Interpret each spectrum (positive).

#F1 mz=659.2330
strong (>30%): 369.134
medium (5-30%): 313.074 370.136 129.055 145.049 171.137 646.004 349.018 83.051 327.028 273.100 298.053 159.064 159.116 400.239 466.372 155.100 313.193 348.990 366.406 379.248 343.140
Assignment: The ion is C33H39O14+. Eluted at 302 s.

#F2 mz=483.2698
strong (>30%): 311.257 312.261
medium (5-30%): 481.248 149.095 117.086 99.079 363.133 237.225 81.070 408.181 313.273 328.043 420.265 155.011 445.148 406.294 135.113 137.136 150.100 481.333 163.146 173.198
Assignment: By mass alone: 81.070 C6H9+. Eluted at 312 s.

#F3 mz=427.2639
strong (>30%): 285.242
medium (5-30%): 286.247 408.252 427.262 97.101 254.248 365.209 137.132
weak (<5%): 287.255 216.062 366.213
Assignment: By mass alone: 137.132 C10H17+, 97.101 C7H13+. Eluted at 312 s.

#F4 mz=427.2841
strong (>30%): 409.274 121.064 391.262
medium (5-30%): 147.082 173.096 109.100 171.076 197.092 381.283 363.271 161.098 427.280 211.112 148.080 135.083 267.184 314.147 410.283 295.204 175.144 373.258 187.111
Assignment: Neutral losses: 2 H2O to 391.262. The ion is C27H39O4+. Eluted at 330 s.

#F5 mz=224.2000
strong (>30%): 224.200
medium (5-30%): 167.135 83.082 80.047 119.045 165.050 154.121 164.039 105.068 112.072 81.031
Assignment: Ion formula probably C14H26NO+. This scan alone may not settle the call. Eluted at 340 s.

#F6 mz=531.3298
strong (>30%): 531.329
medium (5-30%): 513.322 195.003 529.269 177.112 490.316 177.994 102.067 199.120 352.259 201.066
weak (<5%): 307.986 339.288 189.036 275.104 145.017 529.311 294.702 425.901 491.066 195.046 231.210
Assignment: Ion formula probably C31H47O7+. This scan alone may not settle the call. Eluted at 347 s.

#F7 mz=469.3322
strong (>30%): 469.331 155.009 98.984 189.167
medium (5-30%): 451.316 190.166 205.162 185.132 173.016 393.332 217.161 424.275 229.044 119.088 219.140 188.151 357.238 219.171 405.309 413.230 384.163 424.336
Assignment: Ion formula probably C30H45O4+. This scan alone may not settle the call. Much of the strong signal is not assigned to this ion. Eluted at 350 s.

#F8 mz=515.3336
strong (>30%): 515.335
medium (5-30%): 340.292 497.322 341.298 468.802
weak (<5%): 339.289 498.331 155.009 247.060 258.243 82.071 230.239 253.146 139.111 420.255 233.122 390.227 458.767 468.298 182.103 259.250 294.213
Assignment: Neutral losses: H2O to 497.322. By mass alone: 139.111 C9H15O+. Eluted at 353 s.

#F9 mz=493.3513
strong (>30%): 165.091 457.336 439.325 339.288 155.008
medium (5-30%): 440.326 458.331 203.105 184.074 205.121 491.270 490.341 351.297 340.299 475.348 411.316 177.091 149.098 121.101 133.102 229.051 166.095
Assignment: Main product ions: 339.288 C21H39O3+, 203.105 C13H15O2+, 165.091 C10H13O2+. Ion formula probably C29H49O6+. Eluted at 353 s.

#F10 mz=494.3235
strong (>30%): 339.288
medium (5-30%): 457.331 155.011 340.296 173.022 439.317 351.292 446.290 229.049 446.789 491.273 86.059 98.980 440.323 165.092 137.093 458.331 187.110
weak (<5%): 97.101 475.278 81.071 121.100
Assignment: Ion C24H49NO7P+, likely [M+NH4]+ of C24H45O7P; structure open. Eluted at 355 s.

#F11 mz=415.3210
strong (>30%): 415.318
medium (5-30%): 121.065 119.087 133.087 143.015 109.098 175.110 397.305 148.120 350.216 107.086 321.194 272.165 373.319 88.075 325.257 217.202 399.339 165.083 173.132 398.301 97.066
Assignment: Peaks explained: 175.110 C12H15O+, 173.132 C13H17+, 121.065 C8H9O+. Ion formula probably C27H43O3+. Eluted at 355 s.

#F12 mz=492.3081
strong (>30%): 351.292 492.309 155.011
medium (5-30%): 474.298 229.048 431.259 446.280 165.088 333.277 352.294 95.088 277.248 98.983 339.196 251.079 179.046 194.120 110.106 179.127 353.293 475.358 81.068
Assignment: Fragment formulas: 333.277 C22H37O2+, 179.127 C8H19O4+, 179.046 C6H12O4P+, 98.983 H4O4P+. Ion formula probably C24H47NO7P+. Eluted at 358 s.

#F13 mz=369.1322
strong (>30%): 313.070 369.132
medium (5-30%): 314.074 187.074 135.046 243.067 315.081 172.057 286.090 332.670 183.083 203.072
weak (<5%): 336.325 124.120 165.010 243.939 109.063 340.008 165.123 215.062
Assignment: Fragment formulas: 313.070 C17H13O6+, 187.074 C12H11O2+. Ion C21H21O6+, likely [M+H]+ of C21H20O6; structure open. Class: Flavonoids. Eluted at 361 s.

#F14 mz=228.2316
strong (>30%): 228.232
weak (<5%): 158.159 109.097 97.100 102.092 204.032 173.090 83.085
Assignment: Main product ions: 102.092 C5H12NO+, 83.085 C6H11+. Ion formula probably C14H30NO+. Eluted at 375 s.

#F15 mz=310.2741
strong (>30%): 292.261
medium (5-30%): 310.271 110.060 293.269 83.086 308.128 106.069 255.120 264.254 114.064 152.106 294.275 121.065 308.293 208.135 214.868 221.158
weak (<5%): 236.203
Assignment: Neutral losses: H2O to 292.261. The ion is C19H36NO2+. This scan alone may not settle the call. Eluted at 390 s.

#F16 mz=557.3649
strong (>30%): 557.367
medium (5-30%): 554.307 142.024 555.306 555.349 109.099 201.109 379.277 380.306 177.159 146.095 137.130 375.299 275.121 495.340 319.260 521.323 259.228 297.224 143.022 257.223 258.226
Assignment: No annotation. Eluted at 399 s.

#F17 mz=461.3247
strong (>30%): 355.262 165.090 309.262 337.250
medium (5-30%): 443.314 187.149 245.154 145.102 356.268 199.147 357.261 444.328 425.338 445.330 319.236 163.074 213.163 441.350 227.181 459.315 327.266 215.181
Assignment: Main product ions: 443.314 C28H43O4+, 355.262 C24H35O2+, 165.090 C10H13O2+. The ion is C28H45O5+. Eluted at 403 s.

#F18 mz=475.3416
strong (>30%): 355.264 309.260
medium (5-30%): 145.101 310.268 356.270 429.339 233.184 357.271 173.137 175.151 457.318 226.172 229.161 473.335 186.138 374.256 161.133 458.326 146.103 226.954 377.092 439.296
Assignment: Ion formula probably C29H47O5+. Eluted at 420 s.

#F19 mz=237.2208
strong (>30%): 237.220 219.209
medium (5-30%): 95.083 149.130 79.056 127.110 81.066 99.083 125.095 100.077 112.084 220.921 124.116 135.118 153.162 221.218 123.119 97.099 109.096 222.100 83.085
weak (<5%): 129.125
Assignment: Neutral losses: H2O to 219.209. Fragments: 219.209 C16H27+, 125.095 C8H13O+, 83.085 C6H11+. The ion is C16H29O+. Eluted at 426 s.

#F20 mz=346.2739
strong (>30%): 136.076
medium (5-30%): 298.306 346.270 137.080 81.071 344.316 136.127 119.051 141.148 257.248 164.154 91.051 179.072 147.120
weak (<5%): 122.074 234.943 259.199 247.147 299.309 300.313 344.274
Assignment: Ion formula probably C22H36NO2+. Another ion of the same compound would help confirm this. Eluted at 428 s.

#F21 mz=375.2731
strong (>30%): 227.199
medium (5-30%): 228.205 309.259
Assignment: Ion formula probably C20H39O6+. This scan alone may not settle the call. Eluted at 428 s.
Candidates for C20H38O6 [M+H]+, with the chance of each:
2-[2-(3-methoxy-3-oxopropoxy)ethoxy]ethyl dodecanoate, CCCCCCCCCCCC(=O)OCCOCCOCCC(=O)OC 0.11
2-[2-(2-acetyloxyethoxy)ethoxy]ethyl dodecanoate, CCCCCCCCCCCC(=O)OCCOCCOCCOC(C)=O 0.05
ascr#24, CC(CCCCCCCCCCCC(=O)O)OC1OC(C)C(O)CC1O 0.05
oscr#24, CC1OC(OCCCCCCCCCCCCCC(=O)O)C(O)CC1O 0.04
other 0.75

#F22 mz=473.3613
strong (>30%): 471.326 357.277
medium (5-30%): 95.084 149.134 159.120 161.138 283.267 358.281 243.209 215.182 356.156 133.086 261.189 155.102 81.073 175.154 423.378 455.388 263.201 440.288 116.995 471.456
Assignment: Fragment formulas: 357.277 C24H37O2+, 243.209 C18H27+, 95.084 C7H11+. Ion formula probably C30H49O4+. Much of the strong signal is not assigned to this ion. Eluted at 439 s.

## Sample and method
Organism: Homo sapiens
Mass spectrometer: maXis impact HD
Material: stool (fecal swab)
Extract: 90% ethanol-water
Method: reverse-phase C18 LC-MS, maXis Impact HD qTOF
Study: American Gut Phase 1 - Metabolomics
